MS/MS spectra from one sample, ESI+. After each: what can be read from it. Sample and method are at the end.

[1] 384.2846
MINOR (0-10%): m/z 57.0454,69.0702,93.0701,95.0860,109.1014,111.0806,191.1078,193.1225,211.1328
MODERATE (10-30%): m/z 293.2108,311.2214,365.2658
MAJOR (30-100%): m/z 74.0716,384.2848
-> Best ion formula, uncertain: C20H38N3O4+. RT 4.2 min.
Fragment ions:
  384.2848 = precursor
  365.2658 = C20H35N3O3+•
  311.2214 = C18H31O4+ (loss of C2H7N3)
  293.2108 = C18H29O3+ (loss of C2H9N3O)

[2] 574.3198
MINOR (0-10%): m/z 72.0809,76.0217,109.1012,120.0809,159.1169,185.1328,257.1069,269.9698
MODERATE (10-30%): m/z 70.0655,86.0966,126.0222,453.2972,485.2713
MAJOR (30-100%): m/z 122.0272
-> Fragments with one fitting formula: 120.0809 C8H10N+, 109.1012 C8H13+, 86.0966 C5H12N+, 70.0655 C4H8N+. Possible markers: 86.0966 (leucine or isoleucine immonium), 70.0655 (proline immonium). Formula: undetermined. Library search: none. RT 4.1 min.

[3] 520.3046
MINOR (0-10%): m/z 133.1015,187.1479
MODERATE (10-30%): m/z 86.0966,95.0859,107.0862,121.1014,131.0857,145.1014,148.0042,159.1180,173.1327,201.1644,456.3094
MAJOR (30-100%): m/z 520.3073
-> Best ion formula, uncertain: C27H47NNaO5S+. A better scan would help confirm this. RT 4.4 min.
Fragment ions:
  520.3073 = precursor
  456.3094 = C26H43NNaO4+ (loss of CH4OS)
  201.1644 = C15H21+
  187.1479 = C14H19+
  173.1327 = C13H17+
  148.0042 = C2H7NNaO3S+
  145.1014 = C11H13+
  133.1015 = C10H13+
  131.0857 = C10H11+
  121.1014 = C9H13+
  107.0862 = C8H11+
  95.0859 = C7H11+
  86.0966 = C5H12N+

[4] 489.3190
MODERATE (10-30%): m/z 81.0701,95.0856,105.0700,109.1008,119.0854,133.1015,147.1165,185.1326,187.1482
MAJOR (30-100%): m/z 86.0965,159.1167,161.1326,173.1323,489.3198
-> Fragments with one fitting formula: 173.1323 C13H17+, 161.1326 C12H17+, 159.1167 C12H15+, 147.1165 C11H15+, 133.1015 C10H13+, 119.0854 C9H11+, 109.1008 C8H13+, 105.0700 C8H9+, 95.0856 C7H11+, 86.0965 C5H12N+, 81.0701 C6H9+. Possible markers: 86.0965 (leucine or isoleucine immonium). Formula: undetermined. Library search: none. RT 4.1 min.

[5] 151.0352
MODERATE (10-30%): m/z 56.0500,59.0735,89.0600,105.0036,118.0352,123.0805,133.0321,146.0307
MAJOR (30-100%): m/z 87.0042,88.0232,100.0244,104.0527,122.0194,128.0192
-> Probably not a sample metabolite as such: magnesium adduct ion, MgC5H7N2O2+. RT 4.2 min.

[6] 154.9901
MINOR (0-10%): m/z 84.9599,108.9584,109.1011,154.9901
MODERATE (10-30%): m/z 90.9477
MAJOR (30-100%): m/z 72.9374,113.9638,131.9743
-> Reads as inorganic or metal-containing ion. RT 4.2 min.

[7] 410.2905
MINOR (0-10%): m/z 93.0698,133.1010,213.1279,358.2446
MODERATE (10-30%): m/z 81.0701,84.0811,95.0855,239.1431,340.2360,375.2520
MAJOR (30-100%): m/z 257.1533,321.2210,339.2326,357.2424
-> Ion C23H40NO5+, likely [M+NH4]+ of C23H36O5; structure open. RT 4.2 min.
Possible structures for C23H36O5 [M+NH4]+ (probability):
  20,22-dihydrodigoxigenin, CC12CCC(O)CC1CCC1C2CC(O)C2(C)C(C3COC(=O)C3)CCC12O: 0.12
  CC12CCC(O)CC1CC(=O)C1C2CC(O)C2(C)C(CCCC(=O)O)CCC12: 0.05
  CCCC1(C(O)CC=CC2C(O)CC(=O)C2CC=CCCCC(=O)O)CCC1: 0.04
  CC(CCC(=O)O)C1CCC2C3C(O)CC4CC(O)CCC4(C)C3CC3OC312: 0.03
  other: 0.76
Fragment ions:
  375.2520 = C23H35O4+ (loss of H2O + NH3)
  357.2424 = C23H33O3+ (loss of 2 H2O + NH3)
  339.2326 = C23H31O2+ (loss of H9NO3)
  321.2210 = C23H29O+ (loss of H11NO4)
  213.1279 = C15H17O+
  133.1010 = C10H13+
  95.0855 = C7H11+
  93.0698 = C7H9+
  81.0701 = C6H9+

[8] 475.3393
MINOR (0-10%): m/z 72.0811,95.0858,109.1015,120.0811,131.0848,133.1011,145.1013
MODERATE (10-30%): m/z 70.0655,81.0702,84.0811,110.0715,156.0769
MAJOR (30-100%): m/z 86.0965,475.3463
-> Fragments with one fitting formula: 156.0769 C6H10N3O2+, 145.1013 C11H13+, 133.1011 C10H13+, 131.0848 C10H11+, 120.0811 C8H10N+, 109.1015 C8H13+, 95.0858 C7H11+, 86.0965 C5H12N+, 84.0811 C5H10N+, 81.0702 C6H9+, 72.0811 C4H10N+, 70.0655 C4H8N+. Possible markers: 120.0811 (phenylalanine immonium), 86.0965 (leucine or isoleucine immonium), 84.0811 (lysine or pipecolate immonium). Formula candidates: C25H43N6O3+, score 0.10. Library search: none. RT 4.1 min.

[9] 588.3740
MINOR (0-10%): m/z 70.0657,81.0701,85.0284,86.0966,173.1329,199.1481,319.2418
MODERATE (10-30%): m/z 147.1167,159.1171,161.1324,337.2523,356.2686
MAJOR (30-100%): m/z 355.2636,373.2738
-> Ion C30H54NO10+, likely [M+NH4]+ of C30H50O10; structure open. Some main peaks are unassigned, so the spectrum may be mixed. RT 4.2 min.

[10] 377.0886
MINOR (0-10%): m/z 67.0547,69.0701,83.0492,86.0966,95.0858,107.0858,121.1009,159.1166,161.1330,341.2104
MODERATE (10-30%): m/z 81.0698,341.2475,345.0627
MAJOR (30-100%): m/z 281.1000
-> Ion C14H18N4NaO5S+, likely [M+Na]+ of C14H18N4O5S; structure open. Another ion of the same compound would help confirm this. RT 4.1 min.
Fragment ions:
  345.0627 = C13H14N4NaO4S+ (loss of CH4O)
  281.1000 = C13H14N4NaO2+ (loss of CH4O3S)
  161.1330 = C12H17+
  159.1166 = C12H15+
  121.1009 = C9H13+
  107.0858 = C8H11+
  95.0858 = C7H11+
  86.0966 = C5H12N+
  83.0492 = C5H7O+
  81.0698 = C6H9+
  69.0701 = C5H9+
  67.0547 = C5H7+

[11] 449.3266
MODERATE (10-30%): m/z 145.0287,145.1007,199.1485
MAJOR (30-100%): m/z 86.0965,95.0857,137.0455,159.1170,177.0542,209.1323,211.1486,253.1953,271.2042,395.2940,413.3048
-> Precursor loses 2 H2O to 413.3048, 3 H2O to 395.2940. Fragments with one fitting formula: 159.1170 C12H15+, 145.1007 C11H13+, 95.0857 C7H11+, 86.0965 C5H12N+. Possible markers: 86.0965 (leucine or isoleucine immonium). Formula: undetermined. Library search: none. RT 4.1 min.

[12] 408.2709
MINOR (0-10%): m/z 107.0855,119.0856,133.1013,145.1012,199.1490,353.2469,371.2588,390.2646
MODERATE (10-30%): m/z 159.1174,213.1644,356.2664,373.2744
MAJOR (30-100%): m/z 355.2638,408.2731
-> Fragments with one fitting formula: 159.1174 C12H15+, 145.1012 C11H13+, 133.1013 C10H13+, 119.0856 C9H11+, 107.0855 C8H11+. Formula: undetermined. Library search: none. RT 4.3 min.

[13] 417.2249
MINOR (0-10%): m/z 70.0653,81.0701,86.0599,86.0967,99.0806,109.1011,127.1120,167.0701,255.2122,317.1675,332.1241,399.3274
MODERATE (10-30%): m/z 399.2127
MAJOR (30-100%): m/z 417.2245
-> Fragments with one fitting formula: 127.1120 C8H15O+, 109.1011 C8H13+, 99.0806 C6H11O+, 86.0967 C5H12N+, 86.0599 C4H8NO+, 81.0701 C6H9+, 70.0653 C4H8N+. Possible markers: 86.0967 (leucine or isoleucine immonium), 70.0653 (proline immonium). Formula candidates: C19H33N2O8+, score 0.09. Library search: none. RT 4.1 min.

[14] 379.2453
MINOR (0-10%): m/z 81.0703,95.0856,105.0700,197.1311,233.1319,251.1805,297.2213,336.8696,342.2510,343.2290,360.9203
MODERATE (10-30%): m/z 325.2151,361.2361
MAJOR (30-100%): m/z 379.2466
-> Precursor loses H2O to 361.2361, 3 H2O to 325.2151. Fragments with one fitting formula: 105.0700 C8H9+, 95.0856 C7H11+, 81.0703 C6H9+. Formula: undetermined. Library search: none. RT 4.2 min.

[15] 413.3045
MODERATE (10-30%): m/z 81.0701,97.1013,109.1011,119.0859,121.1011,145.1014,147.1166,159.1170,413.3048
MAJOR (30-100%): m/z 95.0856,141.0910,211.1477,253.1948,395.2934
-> Precursor loses H2O to 395.2934. Fragments with one fitting formula: 159.1170 C12H15+, 147.1166 C11H15+, 145.1014 C11H13+, 121.1011 C9H13+, 119.0859 C9H11+, 109.1011 C8H13+, 97.1013 C7H13+, 95.0856 C7H11+, 81.0701 C6H9+. Formula: undetermined. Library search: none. RT 4.1 min.

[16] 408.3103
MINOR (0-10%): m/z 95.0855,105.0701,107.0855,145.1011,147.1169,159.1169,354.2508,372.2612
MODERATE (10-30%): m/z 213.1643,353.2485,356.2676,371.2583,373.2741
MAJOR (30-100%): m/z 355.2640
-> Ion C24H42NO4+, likely [M+NH4]+ of C24H38O4; structure open. Likely class: Steroids and steroid derivatives. RT 4.3 min.
Possible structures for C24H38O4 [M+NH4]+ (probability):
  Apocholic acid, CC(CCC(=O)O)C1CCC2=C3CCC4CC(O)CCC4(C)C3CC(O)C21C: 0.14
  7alpha-hydroxy-3-oxo-5beta-cholan-24-oate, CC(CCC(=O)O)C1CCC2C3C(O)CC4CC(=O)CCC4(C)C3CCC12C: 0.14
  other: 0.72
Fragment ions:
  373.2741 = C24H37O3+ (loss of H2O + NH3)
  355.2640 = C24H35O2+ (loss of 2 H2O + NH3)
  213.1643 = C16H21+
  159.1169 = C12H15+
  147.1169 = C11H15+
  145.1011 = C11H13+
  107.0855 = C8H11+
  105.0701 = C8H9+
  95.0855 = C7H11+

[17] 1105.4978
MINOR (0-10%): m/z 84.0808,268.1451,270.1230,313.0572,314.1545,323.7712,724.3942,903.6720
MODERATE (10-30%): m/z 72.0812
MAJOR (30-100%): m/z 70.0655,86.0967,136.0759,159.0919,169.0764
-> Fragments with one fitting formula: 159.0919 C10H11N2+, 136.0759 C8H10NO+, 86.0967 C5H12N+, 84.0808 C5H10N+, 72.0812 C4H10N+, 70.0655 C4H8N+. Possible markers: 159.0919 (tryptophan immonium), 136.0759 (tyrosine immonium), 86.0967 (leucine or isoleucine immonium). Formula: undetermined. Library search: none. RT 4.3 min.

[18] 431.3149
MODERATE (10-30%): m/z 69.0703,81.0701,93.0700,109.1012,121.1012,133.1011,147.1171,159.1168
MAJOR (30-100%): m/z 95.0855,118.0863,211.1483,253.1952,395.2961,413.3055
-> Ion C27H43O4+, likely [M+H]+ of C27H42O4; structure open. RT 4.1 min.
Fragment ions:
  413.3055 = C27H41O3+ (loss of H2O)
  395.2961 = C27H39O2+ (loss of 2 H2O)
  253.1952 = C19H25+
  211.1483 = C16H19+
  159.1168 = C12H15+
  147.1171 = C11H15+
  133.1011 = C10H13+
  121.1012 = C9H13+
  109.1012 = C8H13+
  95.0855 = C7H11+
  93.0700 = C7H9+
  81.0701 = C6H9+
  69.0703 = C5H9+

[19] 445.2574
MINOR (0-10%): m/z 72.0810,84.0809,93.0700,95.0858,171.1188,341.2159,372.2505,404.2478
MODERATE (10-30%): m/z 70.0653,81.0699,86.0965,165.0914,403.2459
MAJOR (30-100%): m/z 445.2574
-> Precursor loses C2H2O to 403.2459. Fragments with one fitting formula: 95.0858 C7H11+, 93.0700 C7H9+, 86.0965 C5H12N+, 84.0809 C5H10N+, 81.0699 C6H9+, 72.0810 C4H10N+, 70.0653 C4H8N+. Possible markers: 86.0965 (leucine or isoleucine immonium), 84.0809 (lysine or pipecolate immonium), 70.0653 (proline immonium). Formula: undetermined. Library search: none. RT 4.1 min.

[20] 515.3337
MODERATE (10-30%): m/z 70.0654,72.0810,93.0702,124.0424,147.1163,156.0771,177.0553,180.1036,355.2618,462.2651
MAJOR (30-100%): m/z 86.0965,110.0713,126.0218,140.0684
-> Fragments with one fitting formula: 147.1163 C11H15+, 110.0713 C5H8N3+, 93.0702 C7H9+, 86.0965 C5H12N+, 72.0810 C4H10N+, 70.0654 C4H8N+. Possible markers: 110.0713 (histidine immonium), 86.0965 (leucine or isoleucine immonium), 70.0654 (proline immonium). Formula: undetermined. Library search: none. RT 4.1 min.

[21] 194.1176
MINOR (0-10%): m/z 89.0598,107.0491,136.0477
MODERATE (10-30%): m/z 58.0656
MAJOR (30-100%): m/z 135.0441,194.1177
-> Tentatively (4-carboxyphenyl)methyl-trimethylazanium, C[N+](C)(C)Cc1ccc(C(=O)O)cc1 (C11H16NO2, [M]+). RT 4.3 min.
Possible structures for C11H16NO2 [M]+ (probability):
  (4-carboxyphenyl)methyl-trimethylazanium, C[N+](C)(C)Cc1ccc(C(=O)O)cc1: 0.58
  (3-carboxyphenyl)methyl-trimethylazanium, C[N+](C)(C)Cc1cccc(C(=O)O)c1: 0.06
  other: 0.36
Fragment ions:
  194.1177 = precursor
  135.0441 = C8H7O2+ (loss of C3H9N)
  107.0491 = C7H7O+ (loss of C4H9NO)
  58.0656 = C3H8N+

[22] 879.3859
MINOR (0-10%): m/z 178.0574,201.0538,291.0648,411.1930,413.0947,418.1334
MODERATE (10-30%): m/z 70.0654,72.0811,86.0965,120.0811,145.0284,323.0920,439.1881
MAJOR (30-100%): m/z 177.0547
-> Fragments with one fitting formula: 120.0811 C8H10N+, 86.0965 C5H12N+, 72.0811 C4H10N+, 70.0654 C4H8N+. Possible markers: 86.0965 (leucine or isoleucine immonium). Formula: undetermined. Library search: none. RT 4.1 min.

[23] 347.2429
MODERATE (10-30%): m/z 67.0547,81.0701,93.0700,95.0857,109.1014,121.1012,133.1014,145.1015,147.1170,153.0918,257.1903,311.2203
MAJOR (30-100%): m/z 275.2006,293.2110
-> Ion C18H35O6+, likely [M+H]+ of C18H34O6; structure open. Likely class: Fatty Acyls. RT 4.3 min.
Possible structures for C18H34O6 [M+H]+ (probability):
  Phloionic acid, O=C(O)CCCCCCCC(O)C(O)CCCCCCCC(=O)O: 0.30
  other: 0.70
Fragment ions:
  311.2203 = C18H31O4+ (loss of 2 H2O)
  293.2110 = C18H29O3+ (loss of 3 H2O)
  275.2006 = C18H27O2+ (loss of H8O4)
  257.1903 = C18H25O+ (loss of H10O5)
  153.0918 = C9H13O2+
  147.1170 = C11H15+
  145.1015 = C11H13+
  133.1014 = C10H13+
  121.1012 = C9H13+
  109.1014 = C8H13+
  95.0857 = C7H11+
  93.0700 = C7H9+
  81.0701 = C6H9+
  67.0547 = C5H7+

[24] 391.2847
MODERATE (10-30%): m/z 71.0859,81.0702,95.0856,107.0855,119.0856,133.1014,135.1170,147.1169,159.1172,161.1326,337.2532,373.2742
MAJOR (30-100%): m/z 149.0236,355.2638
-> [M+H]+ of C24H38O4; probably 12-Ketolithocholic acid, CC(CCC(=O)O)C1CCC2C3CCC4CC(O)CCC4(C)C3CC(=O)C12C or a near isomer. Likely class: Steroids and steroid derivatives. RT 4.4 min.
Possible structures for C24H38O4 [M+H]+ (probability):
  12-Ketolithocholic acid, CC(CCC(=O)O)C1CCC2C3CCC4CC(O)CCC4(C)C3CC(=O)C12C: 0.28
  3beta-Hydroxy-11-oxo-5beta-cholan-24-oic Acid, CC(CCC(=O)O)C1CCC2C3CCC4CC(O)CCC4(C)C3C(=O)CC12C: 0.12
  3alpha,7beta-Dihydroxy-5beta-chol-22-en-24-oic Acid, CC(C=CC(=O)O)C1CCC2C3C(O)CC4CC(O)CCC4(C)C3CCC12C: 0.06
  7beta-Hydroxy-12-oxo-5beta-cholan-24-oic Acid, CC(CCC(=O)O)C1CCC2C3C(O)CC4CCCCC4(C)C3CC(=O)C12C: 0.05
  other: 0.49
Fragment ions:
  373.2742 = C24H37O3+ (loss of H2O)
  355.2638 = C24H35O2+ (loss of 2 H2O)
  337.2532 = C24H33O+ (loss of 3 H2O)
  161.1326 = C12H17+
  159.1172 = C12H15+
  149.0236 = C8H5O3+
  147.1169 = C11H15+
  135.1170 = C10H15+
  133.1014 = C10H13+
  119.0856 = C9H11+
  107.0855 = C8H11+
  95.0856 = C7H11+
  81.0702 = C6H9+
  71.0859 = C5H11+

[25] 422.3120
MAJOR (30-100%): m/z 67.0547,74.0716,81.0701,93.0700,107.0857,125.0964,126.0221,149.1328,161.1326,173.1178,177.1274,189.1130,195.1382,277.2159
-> Probably MG 18:1;O3, C21H40O7, as [M+NH4]+. RT 4.3 min.
Fragment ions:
  277.2159 = C18H29O2+
  195.1382 = C12H19O2+
  189.1130 = C9H17O4+
  177.1274 = C12H17O+
  173.1178 = C9H17O3+
  161.1326 = C12H17+
  149.1328 = C11H17+
  125.0964 = C8H13O+
  107.0857 = C8H11+
  93.0700 = C7H9+
  81.0701 = C6H9+
  67.0547 = C5H7+

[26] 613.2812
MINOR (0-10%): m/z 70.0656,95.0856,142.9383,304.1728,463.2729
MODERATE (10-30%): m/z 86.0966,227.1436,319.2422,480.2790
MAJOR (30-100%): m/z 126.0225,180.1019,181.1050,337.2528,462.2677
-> [M+NH4]+ of C26H45NO10S2; a weak lead is 3-Sulfocholyltaurine, CC(CCC(=O)NCCS(=O)(=O)O)C1CCC2C3C(O)CC4CC(OS(=O)(=O)O)CCC4(C)C3CC(O)C12C or something close to it. Likely class: Steroids and steroid derivatives. RT 4.3 min.
Possible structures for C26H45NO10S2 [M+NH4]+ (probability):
  3-Sulfocholyltaurine, CC(CCC(=O)NCCS(=O)(=O)O)C1CCC2C3C(O)CC4CC(OS(=O)(=O)O)CCC4(C)C3CC(O)C12C: 0.13
  CC(CCC(=O)NCCS(=O)(=O)O)C1CCC2C3C(OS(=O)(=O)O)CC4CC(O)CCC4(C)C3CC(O)C12C: 0.06
  CC(CCC(=O)NCCS(=O)(=O)O)C1CCC2C3C(OS(=O)(=O)O)C(O)C4CC(O)CCC4(C)C3CCC12C: 0.04
  other: 0.77
Fragment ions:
  462.2677 = C22H40NO9+
  304.1728 = C18H26NOS+
  227.1436 = C16H19O+
  180.1019 = C10H14NO2+
  126.0225 = C2H8NO3S+
  95.0856 = C7H11+
  86.0966 = C5H12N+
  70.0656 = C4H8N+

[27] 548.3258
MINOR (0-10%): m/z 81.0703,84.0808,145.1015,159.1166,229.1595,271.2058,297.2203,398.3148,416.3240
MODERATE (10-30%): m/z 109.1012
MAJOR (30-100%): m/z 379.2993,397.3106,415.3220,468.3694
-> Best ion formula, uncertain: C27H50NO8S+. RT 4.3 min.

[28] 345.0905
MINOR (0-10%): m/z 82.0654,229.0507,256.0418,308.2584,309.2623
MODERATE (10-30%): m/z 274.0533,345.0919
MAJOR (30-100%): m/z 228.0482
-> Ion C17H17N2O4S+, likely [M+H]+ of C17H16N2O4S; structure open. A better scan would help confirm this. RT 4.4 min.
Fragment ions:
  345.0919 = precursor
  274.0533 = C14H12NO3S+ (loss of C3H5NO)
  228.0482 = C13H10NOS+

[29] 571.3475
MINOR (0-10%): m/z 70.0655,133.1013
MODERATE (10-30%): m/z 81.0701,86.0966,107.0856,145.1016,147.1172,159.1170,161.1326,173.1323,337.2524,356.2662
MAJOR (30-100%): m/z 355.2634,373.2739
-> Fragments with one fitting formula: 173.1323 C13H17+, 161.1326 C12H17+, 159.1170 C12H15+, 147.1172 C11H15+, 145.1016 C11H13+, 133.1013 C10H13+, 107.0856 C8H11+, 86.0966 C5H12N+, 81.0701 C6H9+, 70.0655 C4H8N+. Formula: undetermined. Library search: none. RT 4.2 min.
